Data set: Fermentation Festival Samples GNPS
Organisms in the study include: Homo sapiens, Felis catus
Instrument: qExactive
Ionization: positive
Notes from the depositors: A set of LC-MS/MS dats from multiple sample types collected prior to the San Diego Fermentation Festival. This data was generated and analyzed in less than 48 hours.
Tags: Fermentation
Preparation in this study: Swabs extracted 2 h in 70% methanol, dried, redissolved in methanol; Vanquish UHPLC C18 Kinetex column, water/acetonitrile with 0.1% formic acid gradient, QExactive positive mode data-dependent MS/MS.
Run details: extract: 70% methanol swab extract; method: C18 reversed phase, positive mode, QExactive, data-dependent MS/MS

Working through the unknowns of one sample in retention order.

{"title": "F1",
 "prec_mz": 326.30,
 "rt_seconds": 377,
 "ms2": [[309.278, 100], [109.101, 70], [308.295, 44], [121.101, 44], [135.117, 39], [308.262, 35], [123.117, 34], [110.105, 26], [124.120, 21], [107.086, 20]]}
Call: Low-mass fragments fit 123.117 C9H15+, 109.101 C8H13+, 107.086 C8H11+.

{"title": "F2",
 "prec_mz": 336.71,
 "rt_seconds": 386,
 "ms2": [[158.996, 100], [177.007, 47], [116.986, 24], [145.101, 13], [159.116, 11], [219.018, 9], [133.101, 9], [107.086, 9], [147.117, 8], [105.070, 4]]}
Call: Low-mass fragments fit 133.101 C10H13+, 107.086 C8H11+.

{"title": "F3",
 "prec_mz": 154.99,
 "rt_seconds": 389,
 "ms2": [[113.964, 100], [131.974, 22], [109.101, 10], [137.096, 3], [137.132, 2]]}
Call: Reads as inorganic or metal-containing ion.

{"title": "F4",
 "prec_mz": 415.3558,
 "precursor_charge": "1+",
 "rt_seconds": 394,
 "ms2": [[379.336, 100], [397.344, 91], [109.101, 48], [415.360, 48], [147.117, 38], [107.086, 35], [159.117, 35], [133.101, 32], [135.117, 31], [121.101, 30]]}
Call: Low-mass fragments fit 159.117 C12H15+, 147.117 C11H15+, 135.117 C10H15+, 133.101 C10H13+, 109.101 C8H13+, 107.086 C8H11+.

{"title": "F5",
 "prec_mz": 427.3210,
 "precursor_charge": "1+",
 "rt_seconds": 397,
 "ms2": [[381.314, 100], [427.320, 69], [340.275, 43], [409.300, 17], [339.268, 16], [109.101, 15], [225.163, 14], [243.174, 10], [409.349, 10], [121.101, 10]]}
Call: Low-mass fragments fit 109.101 C8H13+.

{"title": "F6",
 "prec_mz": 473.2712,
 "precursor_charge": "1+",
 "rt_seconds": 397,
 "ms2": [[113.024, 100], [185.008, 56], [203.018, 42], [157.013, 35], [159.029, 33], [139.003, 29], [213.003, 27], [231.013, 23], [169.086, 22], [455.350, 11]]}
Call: Low-mass fragments fit 159.029 C6H7O5+, 157.013 C6H5O5+, 113.024 C5H5O3+.

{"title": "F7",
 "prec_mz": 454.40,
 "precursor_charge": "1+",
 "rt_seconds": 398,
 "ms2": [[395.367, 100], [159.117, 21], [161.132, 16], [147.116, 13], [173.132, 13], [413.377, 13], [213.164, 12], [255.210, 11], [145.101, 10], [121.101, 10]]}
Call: Low-mass fragments fit 173.132 C13H17+, 161.132 C12H17+, 159.117 C12H15+, 147.116 C11H15+, 145.101 C11H13+.

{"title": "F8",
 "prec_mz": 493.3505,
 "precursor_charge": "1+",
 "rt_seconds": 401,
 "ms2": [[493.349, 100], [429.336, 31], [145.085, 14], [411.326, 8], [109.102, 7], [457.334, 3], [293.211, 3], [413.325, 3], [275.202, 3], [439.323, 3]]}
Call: Low-mass fragments fit 109.102 C8H13+.
